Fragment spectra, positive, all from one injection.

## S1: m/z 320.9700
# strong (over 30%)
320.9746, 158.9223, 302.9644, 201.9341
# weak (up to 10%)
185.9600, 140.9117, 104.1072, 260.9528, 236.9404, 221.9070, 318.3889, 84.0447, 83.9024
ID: Reads as inorganic or metal-containing ion. RT = 0.3 min

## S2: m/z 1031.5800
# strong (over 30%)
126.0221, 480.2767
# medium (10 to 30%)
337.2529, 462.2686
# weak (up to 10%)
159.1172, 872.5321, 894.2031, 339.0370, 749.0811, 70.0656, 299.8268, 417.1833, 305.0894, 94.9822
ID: Low-mass fragments fit 159.1172 C12H15+, 70.0656 C4H8N+. No formula scored well. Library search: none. RT = 3.9 min

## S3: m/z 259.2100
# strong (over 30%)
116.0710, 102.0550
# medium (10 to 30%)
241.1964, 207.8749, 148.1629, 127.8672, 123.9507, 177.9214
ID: No formula scored well. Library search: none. RT = 4.4 min

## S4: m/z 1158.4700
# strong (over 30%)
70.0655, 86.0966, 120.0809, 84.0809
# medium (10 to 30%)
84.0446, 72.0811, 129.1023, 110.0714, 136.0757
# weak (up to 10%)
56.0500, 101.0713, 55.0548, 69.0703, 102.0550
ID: Low-mass fragments fit 136.0757 C8H10NO+, 129.1023 C6H13N2O+, 120.0809 C8H10N+, 110.0714 C5H8N3+, 102.0550 C4H8NO2+, 101.0713 C4H9N2O+, 86.0966 C5H12N+, 84.0809 C5H10N+, 84.0446 C4H6NO+, 72.0811 C4H10N+, 70.0655 C4H8N+, 69.0703 C5H9+, 56.0500 C3H6N+, 55.0548 C4H7+. No formula scored well. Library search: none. RT = 4.5 min

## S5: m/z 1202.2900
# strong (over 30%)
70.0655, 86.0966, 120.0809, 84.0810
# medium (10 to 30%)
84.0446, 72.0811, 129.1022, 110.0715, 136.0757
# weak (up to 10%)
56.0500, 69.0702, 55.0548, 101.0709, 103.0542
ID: Low-mass fragments fit 136.0757 C8H10NO+, 129.1022 C6H13N2O+, 120.0809 C8H10N+, 110.0715 C5H8N3+, 103.0542 C8H7+, 101.0709 C4H9N2O+, 86.0966 C5H12N+, 84.0810 C5H10N+, 84.0446 C4H6NO+, 72.0811 C4H10N+, 70.0655 C4H8N+, 69.0702 C5H9+, 56.0500 C3H6N+, 55.0548 C4H7+. No formula scored well. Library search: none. RT = 4.6 min

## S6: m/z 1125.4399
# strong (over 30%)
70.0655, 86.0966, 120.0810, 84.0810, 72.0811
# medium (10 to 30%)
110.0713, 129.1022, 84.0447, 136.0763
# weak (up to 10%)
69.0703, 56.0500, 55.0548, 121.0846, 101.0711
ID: Low-mass fragments fit 136.0763 C8H10NO+, 129.1022 C6H13N2O+, 120.0810 C8H10N+, 110.0713 C5H8N3+, 86.0966 C5H12N+, 84.0810 C5H10N+, 84.0447 C4H6NO+, 72.0811 C4H10N+, 70.0655 C4H8N+, 69.0703 C5H9+, 56.0500 C3H6N+. No formula scored well. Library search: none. RT = 4.6 min

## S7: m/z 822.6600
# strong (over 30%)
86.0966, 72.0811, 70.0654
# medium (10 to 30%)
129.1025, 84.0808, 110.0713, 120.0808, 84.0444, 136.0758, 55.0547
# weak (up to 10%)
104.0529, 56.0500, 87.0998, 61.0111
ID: Low-mass fragments fit 136.0758 C8H10NO+, 129.1025 C6H13N2O+, 120.0808 C8H10N+, 110.0713 C5H8N3+, 86.0966 C5H12N+, 84.0808 C5H10N+, 84.0444 C4H6NO+, 72.0811 C4H10N+, 70.0654 C4H8N+, 56.0500 C3H6N+, 55.0547 C4H7+. No formula scored well. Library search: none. RT = 5.3 min

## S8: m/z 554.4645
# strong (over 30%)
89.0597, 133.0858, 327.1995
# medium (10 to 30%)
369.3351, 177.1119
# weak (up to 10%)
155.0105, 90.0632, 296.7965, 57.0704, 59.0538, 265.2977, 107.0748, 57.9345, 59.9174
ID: Low-mass fragments fit 133.0858 C6H13O3+, 89.0597 C4H9O2+, 57.0704 C4H9+. No formula scored well. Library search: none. RT = 7.4 min

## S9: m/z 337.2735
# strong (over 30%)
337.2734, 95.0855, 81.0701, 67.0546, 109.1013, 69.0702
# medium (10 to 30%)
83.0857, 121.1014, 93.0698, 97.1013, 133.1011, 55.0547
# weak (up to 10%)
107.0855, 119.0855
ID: A weak lead: MG 18:2, C21H38O4, [M+H-H2O]+. RT = 7.5 min.
Annotated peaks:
- 55.0547 = C4H7+
- 67.0546 = C5H7+
- 69.0702 = C5H9+
- 81.0701 = C6H9+
- 83.0857 = C6H11+
- 93.0698 = C7H9+
- 95.0855 = C7H11+
- 97.1013 = C7H13+
- 107.0855 = C8H11+
- 109.1013 = C8H13+
- 119.0855 = C9H11+
- 121.1014 = C9H13+
- 133.1011 = C10H13+
- 337.2734 = C21H37O3+ (precursor)

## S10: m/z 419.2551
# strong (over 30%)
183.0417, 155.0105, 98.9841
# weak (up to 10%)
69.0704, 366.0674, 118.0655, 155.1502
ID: Tentative formulas, best first: C21H40O6P+, score 0.62; C26H36NaO3+, score 0.12. Top candidate: [M+H]+ of C21H39O6P. Assuming C21H40O6P+: assigned ions: 183.0417 C5H12O5P+, 155.0105 C3H8O5P+, 98.9841 H4O4P+, 69.0704 C5H9+. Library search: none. RT = 7.6 min

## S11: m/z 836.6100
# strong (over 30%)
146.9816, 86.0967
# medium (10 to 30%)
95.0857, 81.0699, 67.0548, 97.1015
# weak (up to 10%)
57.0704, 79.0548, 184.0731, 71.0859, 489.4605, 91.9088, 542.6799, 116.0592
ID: A weak lead: PC 38:2, C46H88NO8P, [M+Na]+. Another ion of the same compound would help confirm this. RT = 8.2 min.
Annotated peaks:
- 57.0704 = C4H9+
- 67.0548 = C5H7+
- 71.0859 = C5H11+
- 79.0548 = C6H7+
- 81.0699 = C6H9+
- 86.0967 = C5H12N+
- 95.0857 = C7H11+
- 97.1015 = C7H13+
- 146.9816 = C2H5NaO4P+

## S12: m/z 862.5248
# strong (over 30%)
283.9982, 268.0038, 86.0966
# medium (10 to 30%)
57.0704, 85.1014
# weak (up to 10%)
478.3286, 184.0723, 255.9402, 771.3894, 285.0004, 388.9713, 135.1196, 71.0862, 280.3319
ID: Low-mass fragments fit 86.0966 C5H12N+, 85.1014 C6H13+, 71.0862 C5H11+, 57.0704 C4H9+. No formula scored well. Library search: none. RT = 8.9 min

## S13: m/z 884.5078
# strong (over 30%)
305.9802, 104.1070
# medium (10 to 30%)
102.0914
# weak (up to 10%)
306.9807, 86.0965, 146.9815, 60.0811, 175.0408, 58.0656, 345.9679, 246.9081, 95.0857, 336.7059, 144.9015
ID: Low-mass fragments fit 104.1070 C5H14NO+, 102.0914 C5H12NO+. No formula scored well. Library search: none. RT = 9.3 min

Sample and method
Species: Mus musculus
Instrument: Q Exactive
Preparation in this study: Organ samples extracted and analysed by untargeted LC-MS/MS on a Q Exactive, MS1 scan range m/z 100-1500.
Sample: sex: female; material: lung
Data set: ABX 3D Mouse Plates 22-28
